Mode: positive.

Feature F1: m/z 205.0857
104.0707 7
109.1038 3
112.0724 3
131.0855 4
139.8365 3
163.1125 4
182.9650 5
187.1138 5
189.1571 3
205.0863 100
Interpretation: Ion formula probably C12H13O3+. A better scan would help confirm this. Retention 4.9 min.

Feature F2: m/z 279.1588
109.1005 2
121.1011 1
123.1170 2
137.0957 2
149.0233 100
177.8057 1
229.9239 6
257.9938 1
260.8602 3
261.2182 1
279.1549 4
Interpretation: [M+H]+ of C16H22O4; a weak lead is Dibutyl phthalate, CCCCOC(=O)c1ccccc1C(=O)OCCCC or something close to it. Retention 4.1 min.
Peaks: m/z 149.0233 C8H5O3+
Chance of each structure for C16H22O4 [M+H]+: 0.51 Dibutyl phthalate, CCCCOC(=O)c1ccccc1C(=O)OCCCC; 0.07 Diisobutyl phthalate, CC(C)COC(=O)c1ccccc1C(=O)OCC(C)C; 0.05 MEHP, CCCCC(CC)COC(=O)c1ccccc1C(=O)O; 0.37 something else

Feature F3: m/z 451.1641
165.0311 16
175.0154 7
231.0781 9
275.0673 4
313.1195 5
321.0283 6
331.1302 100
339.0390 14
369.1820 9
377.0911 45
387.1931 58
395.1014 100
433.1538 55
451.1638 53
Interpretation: Mass differences fit H2O to 433.1538, C4H8 to 395.1014. Candidate ion formulas, none certain: C19H33O8P2+, score 0.67; C24H29NaO5P+, score 0.08. If right, neutral C19H32O8P2, [M+H]+. Assuming C19H33O8P2+: assigned ions: 433.1538 C19H31O7P2+, 395.1014 C15H25O8P2+, 377.0911 C15H23O7P2+, 369.1820 C19H30O5P+, 339.0390 C11H17O8P2+, 321.0283 C11H15O7P2+, 313.1195 C15H22O5P+, 231.0781 C10H16O4P+, 175.0154 C6H8O4P+, 165.0311 C5H10O4P+. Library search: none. Retention 4.1 min.

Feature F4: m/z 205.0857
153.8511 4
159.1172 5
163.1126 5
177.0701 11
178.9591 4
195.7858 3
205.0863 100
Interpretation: Composition C12H13O3+; not identified further. A better scan would help confirm this. Retention 4.8 min.

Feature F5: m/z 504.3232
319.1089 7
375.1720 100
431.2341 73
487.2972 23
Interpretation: Ion formula probably C29H47NO4P+. Retention 5.1 min.
Peaks: m/z 487.2972 C29H44O4P+; m/z 431.2341 C25H36O4P+; m/z 375.1720 C21H28O4P+; m/z 319.1089 C17H20O4P+
Chance of each structure for C29H43O4P [M+NH4]+: 0.47 CC(C)(C)c1cc2c(c(C(C)(C)C)c1)OP(=O)(O)Oc1c(cc(C(C)(C)C)cc1C(C)(C)C)C2; 0.53 something else

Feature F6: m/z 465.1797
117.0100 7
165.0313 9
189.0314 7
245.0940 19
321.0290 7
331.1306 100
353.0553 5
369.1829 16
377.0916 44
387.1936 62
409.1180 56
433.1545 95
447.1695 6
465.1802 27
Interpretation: Mass differences fit CH4O to 433.1545, C4H8 to 409.1180. Candidate ion formulas, none certain: C20H35O8P2+, score 0.73. If right, neutral C20H34O8P2, [M+H]+. Assuming C20H35O8P2+: peaks explained: 447.1695 C20H33O7P2+, 433.1545 C19H31O7P2+, 409.1180 C16H27O8P2+, 377.0916 C15H23O7P2+, 369.1829 C19H30O5P+, 353.0553 C12H19O8P2+, 321.0290 C11H15O7P2+, 245.0940 C11H18O4P+, 189.0314 C7H10O4P+, 165.0313 C5H10O4P+. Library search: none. Retention 4.1 min.

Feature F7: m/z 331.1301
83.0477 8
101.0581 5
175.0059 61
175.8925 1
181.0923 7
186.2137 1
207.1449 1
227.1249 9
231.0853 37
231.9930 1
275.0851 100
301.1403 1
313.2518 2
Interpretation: Ion formula probably C18H15N6O+. May be an in-source fragment. Much of the strong signal is not assigned to this ion. Retention 4.7 min.

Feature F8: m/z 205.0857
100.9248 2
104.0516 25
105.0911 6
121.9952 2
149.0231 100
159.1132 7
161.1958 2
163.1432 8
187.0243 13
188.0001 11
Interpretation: Ion C12H13O3+, likely [M+H]+ of C12H12O3; structure open. Retention 4.8 min.
Peaks: m/z 149.0231 C8H5O3+
Chance of each structure for C12H14O4 [M+H-H2O]+: 0.11 Monobutyl phthalate, CCCCOC(=O)c1ccccc1C(=O)O; 0.89 something else

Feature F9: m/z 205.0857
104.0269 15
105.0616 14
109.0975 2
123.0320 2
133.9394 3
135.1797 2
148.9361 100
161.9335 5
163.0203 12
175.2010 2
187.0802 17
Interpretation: Ion formula probably C12H13O3+. A better scan would help confirm this. Much of the strong signal is not assigned to this ion. Retention 4.9 min.

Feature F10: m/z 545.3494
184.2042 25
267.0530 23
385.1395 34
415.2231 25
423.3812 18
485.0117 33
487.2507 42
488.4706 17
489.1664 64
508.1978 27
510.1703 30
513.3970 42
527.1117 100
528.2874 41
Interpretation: Ion formula probably C31H50N2O4P+. Another ion of the same compound would help confirm this. Much of the strong signal is not assigned to this ion. Retention 5.1 min.

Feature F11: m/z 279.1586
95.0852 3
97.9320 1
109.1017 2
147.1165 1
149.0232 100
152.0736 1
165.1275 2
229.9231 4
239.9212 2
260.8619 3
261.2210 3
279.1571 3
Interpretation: Ion C16H23O4+, likely [M+H]+ of C16H22O4; structure open. Retention 4.5 min.
Peaks: m/z 279.1571 C16H23O4+ (precursor); m/z 149.0232 C8H5O3+
Chance of each structure for C16H22O4 [M+H]+: 0.30 Dibutyl phthalate, CCCCOC(=O)c1ccccc1C(=O)OCCCC; 0.08 Diisobutyl phthalate, CC(C)COC(=O)c1ccccc1C(=O)OCC(C)C; 0.05 MEHP, CCCCC(CC)COC(=O)c1ccccc1C(=O)O; 0.05 Octyl hydrogen phthalate, CCCCCCCCOC(=O)c1ccccc1C(=O)O; 0.52 something else

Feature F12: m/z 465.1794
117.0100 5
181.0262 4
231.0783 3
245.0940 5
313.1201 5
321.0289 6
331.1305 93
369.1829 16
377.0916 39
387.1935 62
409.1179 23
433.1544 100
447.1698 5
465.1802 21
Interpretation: Mass differences fit CH4O to 433.1544, C4H8 to 409.1179. Candidate ion formulas, none certain: C20H35O8P2+, score 0.82. If right, neutral C20H34O8P2, [M+H]+. Assuming C20H35O8P2+: assigned ions: 447.1698 C20H33O7P2+, 433.1544 C19H31O7P2+, 409.1179 C16H27O8P2+, 377.0916 C15H23O7P2+, 369.1829 C19H30O5P+, 321.0289 C11H15O7P2+, 313.1201 C15H22O5P+, 245.0940 C11H18O4P+, 181.0262 C5H10O5P+. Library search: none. Retention 4.4 min.

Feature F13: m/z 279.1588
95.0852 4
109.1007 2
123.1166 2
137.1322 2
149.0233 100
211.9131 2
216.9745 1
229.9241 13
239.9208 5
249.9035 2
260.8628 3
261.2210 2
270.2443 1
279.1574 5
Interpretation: Ion C16H23O4+, likely [M+H]+ of C16H22O4; structure open. A better scan would help confirm this. Retention 4.0 min.
Peaks: m/z 279.1574 C16H23O4+ (precursor); m/z 149.0233 C8H5O3+
Chance of each structure for C16H22O4 [M+H]+: 0.45 Dibutyl phthalate, CCCCOC(=O)c1ccccc1C(=O)OCCCC; 0.05 Diisobutyl phthalate, CC(C)COC(=O)c1ccccc1C(=O)OCC(C)C; 0.50 something else

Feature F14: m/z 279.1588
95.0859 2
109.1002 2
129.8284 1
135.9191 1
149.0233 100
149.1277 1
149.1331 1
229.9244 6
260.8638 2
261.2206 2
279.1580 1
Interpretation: Ion C16H23O4+, likely [M+H]+ of C16H22O4; structure open. Class: Benzene and substituted derivatives. Retention 5.1 min.
Peaks: m/z 279.1580 C16H23O4+ (precursor); m/z 149.0233 C8H5O3+
Chance of each structure for C16H22O4 [M+H]+: 0.30 Dibutyl phthalate, CCCCOC(=O)c1ccccc1C(=O)OCCCC; 0.08 Diisobutyl phthalate, CC(C)COC(=O)c1ccccc1C(=O)OCC(C)C; 0.05 MEHP, CCCCC(CC)COC(=O)c1ccccc1C(=O)O; 0.05 Octyl hydrogen phthalate, CCCCCCCCOC(=O)c1ccccc1C(=O)O; 0.52 something else

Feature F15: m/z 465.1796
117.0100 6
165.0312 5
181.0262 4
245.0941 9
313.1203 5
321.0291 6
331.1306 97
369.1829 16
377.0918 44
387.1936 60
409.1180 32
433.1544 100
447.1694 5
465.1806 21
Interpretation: Mass differences fit CH4O to 433.1544, C4H8 to 409.1180. Candidate ion formulas, none certain: C20H35O8P2+, score 0.78. If right, neutral C20H34O8P2, [M+H]+. Assuming C20H35O8P2+: fragment formulas: 447.1694 C20H33O7P2+, 433.1544 C19H31O7P2+, 409.1180 C16H27O8P2+, 377.0918 C15H23O7P2+, 369.1829 C19H30O5P+, 321.0291 C11H15O7P2+, 313.1203 C15H22O5P+, 245.0941 C11H18O4P+, 181.0262 C5H10O5P+, 165.0312 C5H10O4P+. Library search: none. Retention 4.3 min.

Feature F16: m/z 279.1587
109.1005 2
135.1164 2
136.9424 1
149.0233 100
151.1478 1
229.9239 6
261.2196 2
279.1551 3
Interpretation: [M+H]+ of C16H22O4; a weak lead is Dibutyl phthalate, CCCCOC(=O)c1ccccc1C(=O)OCCCC or something close to it. Retention 4.9 min.
Peaks: m/z 149.0233 C8H5O3+
Chance of each structure for C16H22O4 [M+H]+: 0.51 Dibutyl phthalate, CCCCOC(=O)c1ccccc1C(=O)OCCCC; 0.07 Diisobutyl phthalate, CC(C)COC(=O)c1ccccc1C(=O)OCC(C)C; 0.05 MEHP, CCCCC(CC)COC(=O)c1ccccc1C(=O)O; 0.37 something else

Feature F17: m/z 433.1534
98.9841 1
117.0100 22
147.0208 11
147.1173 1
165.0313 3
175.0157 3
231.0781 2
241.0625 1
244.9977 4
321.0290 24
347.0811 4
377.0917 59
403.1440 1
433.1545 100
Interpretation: Ion formula probably C19H31O7P2+. Retention 4.3 min.
Peaks: m/z 433.1545 C19H31O7P2+ (precursor); m/z 377.0917 C15H23O7P2+; m/z 347.0811 C14H21O6P2+; m/z 321.0290 C11H15O7P2+; m/z 244.9977 C5H11O7P2+; m/z 175.0157 C6H8O4P+; m/z 165.0313 C5H10O4P+; m/z 147.0208 C5H8O3P+
Chance of each structure for C19H30O7P2 [M+H]+: 0.16 CC(C)(C)c1ccc(OP2(=O)OCC3(COP(=O)(O)C3)CO2)c(C(C)(C)C)c1 (in silico); 0.84 something else

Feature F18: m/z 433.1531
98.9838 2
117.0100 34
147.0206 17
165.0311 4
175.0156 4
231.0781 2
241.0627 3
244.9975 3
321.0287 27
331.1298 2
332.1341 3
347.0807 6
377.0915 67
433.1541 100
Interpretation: Ion formula probably C19H31O7P2+. Retention 4.5 min.
Peaks: m/z 433.1541 C19H31O7P2+ (precursor); m/z 377.0915 C15H23O7P2+; m/z 347.0807 C14H21O6P2+; m/z 321.0287 C11H15O7P2+; m/z 244.9975 C5H11O7P2+; m/z 175.0156 C6H8O4P+; m/z 165.0311 C5H10O4P+; m/z 147.0206 C5H8O3P+
Chance of each structure for C19H30O7P2 [M+H]+: 0.16 CC(C)(C)c1ccc(OP2(=O)OCC3(COP(=O)(O)C3)CO2)c(C(C)(C)C)c1 (in silico); 0.84 something else

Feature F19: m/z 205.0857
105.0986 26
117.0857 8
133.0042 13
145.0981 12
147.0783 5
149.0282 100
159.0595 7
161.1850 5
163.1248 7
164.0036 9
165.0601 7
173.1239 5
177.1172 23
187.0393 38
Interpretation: Ion formula probably C12H13O3+. A better scan would help confirm this. Much of the strong signal is not assigned to this ion. Retention 4.0 min.

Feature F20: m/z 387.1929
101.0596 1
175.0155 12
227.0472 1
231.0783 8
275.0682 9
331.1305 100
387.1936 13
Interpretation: Mass differences fit C4H8 to 331.1305. Candidate ion formulas, none certain: C19H32O6P+, score 0.21. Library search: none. Retention 4.4 min.

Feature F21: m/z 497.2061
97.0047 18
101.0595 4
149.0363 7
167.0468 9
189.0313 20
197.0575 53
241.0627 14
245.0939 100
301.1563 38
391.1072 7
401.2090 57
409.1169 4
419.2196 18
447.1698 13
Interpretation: Ion formula probably C21H39O9P2+. Retention 4.2 min.
Peaks: m/z 447.1698 C20H33O7P2+; m/z 401.2090 C20H34O6P+; m/z 301.1563 C15H26O4P+; m/z 245.0939 C11H18O4P+; m/z 241.0627 C11H14O4P+; m/z 197.0575 C6H14O5P+; m/z 189.0313 C7H10O4P+; m/z 167.0468 C5H12O4P+; m/z 149.0363 C5H10O3P+; m/z 97.0047 CH6O3P+

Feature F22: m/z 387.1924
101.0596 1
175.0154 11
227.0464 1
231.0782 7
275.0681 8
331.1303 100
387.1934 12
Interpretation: Ion formula probably C22H23N6O+. May be an in-source fragment. Retention 4.7 min.
Peaks: m/z 387.1934 C22H23N6O+ (precursor); m/z 331.1303 C18H15N6O+

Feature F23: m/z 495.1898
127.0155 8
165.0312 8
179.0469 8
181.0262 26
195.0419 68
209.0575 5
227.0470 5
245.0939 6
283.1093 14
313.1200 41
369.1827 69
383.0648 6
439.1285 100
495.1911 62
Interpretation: Mass differences fit C4H8 to 439.1285. Candidate ion formulas, none certain: C21H37O9P2+, score 0.84. If right, neutral C21H36O9P2, [M+H]+. Assuming C21H37O9P2+: fragment formulas: 439.1285 C17H29O9P2+, 383.0648 C13H21O9P2+, 369.1827 C19H30O5P+, 313.1200 C15H22O5P+, 283.1093 C14H20O4P+, 245.0939 C11H18O4P+, 227.0470 C10H12O4P+, 209.0575 C7H14O5P+, 195.0419 C6H12O5P+, 181.0262 C5H10O5P+, 179.0469 C6H12O4P+, 165.0312 C5H10O4P+, 127.0155 C2H8O4P+. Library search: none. Retention 4.5 min.

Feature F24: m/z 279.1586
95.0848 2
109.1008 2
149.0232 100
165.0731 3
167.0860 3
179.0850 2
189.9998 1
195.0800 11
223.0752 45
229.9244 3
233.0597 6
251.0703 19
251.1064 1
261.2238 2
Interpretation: Ion C16H23O4+, likely [M+H]+ of C16H22O4; structure open. Retention 4.6 min.
Peaks: m/z 195.0800 C14H11O+; m/z 149.0232 C8H5O3+
Chance of each structure for C16H22O4 [M+H]+: 0.14 Dibutyl phthalate, CCCCOC(=O)c1ccccc1C(=O)OCCCC; 0.07 Diisobutyl phthalate, CC(C)COC(=O)c1ccccc1C(=O)OCC(C)C; 0.04 Octyl hydrogen phthalate, CCCCCCCCOC(=O)c1ccccc1C(=O)O; 0.75 something else

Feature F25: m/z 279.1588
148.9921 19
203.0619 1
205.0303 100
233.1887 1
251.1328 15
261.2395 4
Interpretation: Composition C16H23O4+; not identified further. A better scan would help confirm this. Much of the strong signal is not assigned to this ion. Retention 4.8 min.

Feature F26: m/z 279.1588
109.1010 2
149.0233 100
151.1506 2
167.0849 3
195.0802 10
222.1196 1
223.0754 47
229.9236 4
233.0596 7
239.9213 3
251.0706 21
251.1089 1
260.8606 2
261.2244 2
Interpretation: Ion C16H23O4+, likely [M+H]+ of C16H22O4; structure open. Retention 4.8 min.
Peaks: m/z 195.0802 C14H11O+; m/z 149.0233 C8H5O3+
Chance of each structure for C16H22O4 [M+H]+: 0.14 Dibutyl phthalate, CCCCOC(=O)c1ccccc1C(=O)OCCCC; 0.07 Diisobutyl phthalate, CC(C)COC(=O)c1ccccc1C(=O)OCC(C)C; 0.05 MEHP, CCCCC(CC)COC(=O)c1ccccc1C(=O)O; 0.04 Octyl hydrogen phthalate, CCCCCCCCOC(=O)c1ccccc1C(=O)O; 0.70 something else

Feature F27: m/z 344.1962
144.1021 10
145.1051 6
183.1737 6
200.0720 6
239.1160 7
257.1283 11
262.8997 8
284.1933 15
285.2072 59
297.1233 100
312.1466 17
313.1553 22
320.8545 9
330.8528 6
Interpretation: Mass differences fit CH5N to 313.1553. Low-mass fragments fit 144.1021 C7H14NO2+. No formula scored well. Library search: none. Retention 3.9 min.

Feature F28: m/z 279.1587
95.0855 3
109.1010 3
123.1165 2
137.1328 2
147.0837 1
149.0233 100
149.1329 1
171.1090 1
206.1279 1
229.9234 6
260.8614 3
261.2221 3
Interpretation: [M+H]+ of C16H22O4; a weak lead is Dibutyl phthalate, CCCCOC(=O)c1ccccc1C(=O)OCCCC or something close to it. Retention 4.3 min.
Peaks: m/z 149.0233 C8H5O3+
Chance of each structure for C16H22O4 [M+H]+: 0.51 Dibutyl phthalate, CCCCOC(=O)c1ccccc1C(=O)OCCCC; 0.07 Diisobutyl phthalate, CC(C)COC(=O)c1ccccc1C(=O)OCC(C)C; 0.05 MEHP, CCCCC(CC)COC(=O)c1ccccc1C(=O)O; 0.37 something else

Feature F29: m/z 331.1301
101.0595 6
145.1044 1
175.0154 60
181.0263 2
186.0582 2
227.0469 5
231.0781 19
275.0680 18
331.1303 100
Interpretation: Ion formula probably C18H15N6O+. May be an in-source fragment. Retention 4.7 min.

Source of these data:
Mass spectrometer: LTQ Velos ETD
This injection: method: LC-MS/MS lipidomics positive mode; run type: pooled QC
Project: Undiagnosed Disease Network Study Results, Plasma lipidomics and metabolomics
